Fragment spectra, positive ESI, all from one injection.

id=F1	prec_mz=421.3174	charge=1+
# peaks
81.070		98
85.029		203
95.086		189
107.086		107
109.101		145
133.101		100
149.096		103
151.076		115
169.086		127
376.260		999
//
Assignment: Best ion formula, uncertain: C23H41N4O3+. Elutes at 563 s.
Peak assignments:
- m/z 376.260 C21H34N3O3+
- m/z 169.086 C9H13O3+
- m/z 151.076 C9H11O2+
- m/z 149.096 C10H13O+
- m/z 133.101 C10H13+
- m/z 109.101 C8H13+
- m/z 107.086 C8H11+
- m/z 95.086 C7H11+
- m/z 85.029 C4H5O2+
- m/z 81.070 C6H9+

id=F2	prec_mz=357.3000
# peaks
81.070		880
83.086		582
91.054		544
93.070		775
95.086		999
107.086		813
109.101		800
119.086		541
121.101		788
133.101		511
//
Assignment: Probably MG 18:1, C21H40O4, as [M+H]+. Elutes at 617 s.
Peak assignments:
- m/z 133.101 C10H13+
- m/z 121.101 C9H13+
- m/z 119.086 C9H11+
- m/z 109.101 C8H13+
- m/z 107.086 C8H11+
- m/z 95.086 C7H11+
- m/z 93.070 C7H9+
- m/z 91.054 C7H7+
- m/z 83.086 C6H11+
- m/z 81.070 C6H9+

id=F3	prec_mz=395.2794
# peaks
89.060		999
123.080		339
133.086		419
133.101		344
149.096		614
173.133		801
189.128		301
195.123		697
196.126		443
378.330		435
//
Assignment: Likely formula C23H38O5 ([M+H]+, ion C23H39O5+). Elutes at 651 s.
Peak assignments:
- m/z 195.123 C8H19O5+
- m/z 189.128 C13H17O+
- m/z 173.133 C13H17+
- m/z 149.096 C10H13O+
- m/z 133.101 C10H13+
- m/z 123.080 C8H11O+

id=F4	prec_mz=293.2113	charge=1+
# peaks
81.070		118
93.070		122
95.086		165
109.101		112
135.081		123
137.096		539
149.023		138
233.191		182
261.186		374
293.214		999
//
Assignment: Precursor loses CH4O to 261.186, C2H4O2 to 233.191. Ranked ion formulas (unconfirmed): C18H29O3+ 0.89. If C18H29O3+: fragment formulas: 261.186 C17H25O2+, 233.191 C16H25O+, 137.096 C9H13O+, 135.081 C9H11O+, 109.101 C8H13+, 95.086 C7H11+, 93.070 C7H9+, 81.070 C6H9+. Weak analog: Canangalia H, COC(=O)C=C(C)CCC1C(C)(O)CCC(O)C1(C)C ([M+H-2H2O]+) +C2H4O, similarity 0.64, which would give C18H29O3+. Elutes at 655 s.

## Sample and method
Source given for the study: Ocean Environmental Samples
Mass spectrometer: Q Exactive
Method: Q Exactive
Title: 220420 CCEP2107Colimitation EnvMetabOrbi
